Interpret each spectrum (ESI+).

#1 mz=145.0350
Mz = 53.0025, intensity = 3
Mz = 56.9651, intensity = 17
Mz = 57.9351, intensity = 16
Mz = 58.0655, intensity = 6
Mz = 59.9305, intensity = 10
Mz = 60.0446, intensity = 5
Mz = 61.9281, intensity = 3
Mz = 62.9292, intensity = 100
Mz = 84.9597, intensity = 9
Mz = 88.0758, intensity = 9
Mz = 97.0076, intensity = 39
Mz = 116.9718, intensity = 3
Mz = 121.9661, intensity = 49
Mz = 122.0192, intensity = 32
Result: Unassigned. tR 604 s.

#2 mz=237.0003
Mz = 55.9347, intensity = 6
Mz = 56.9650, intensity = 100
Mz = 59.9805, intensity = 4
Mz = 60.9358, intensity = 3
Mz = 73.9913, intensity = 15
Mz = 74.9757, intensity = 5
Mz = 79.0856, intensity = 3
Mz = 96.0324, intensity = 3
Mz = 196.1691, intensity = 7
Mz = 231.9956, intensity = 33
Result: Probably not a sample metabolite as such: calcium adduct ion, CaC8H9N2O2S+. (p = 0.56). tR 604 s.

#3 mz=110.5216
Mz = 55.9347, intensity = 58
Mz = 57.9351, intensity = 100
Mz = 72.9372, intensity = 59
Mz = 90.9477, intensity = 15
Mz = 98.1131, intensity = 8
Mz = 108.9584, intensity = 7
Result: Reads as inorganic or metal-containing ion. (p = 0.80). tR 604 s.

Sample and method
Sample origin: Homo sapiens
Mass spectrometer: Q Exactive
Material: plasma
Clinical group: first episode psychosis
Dataset: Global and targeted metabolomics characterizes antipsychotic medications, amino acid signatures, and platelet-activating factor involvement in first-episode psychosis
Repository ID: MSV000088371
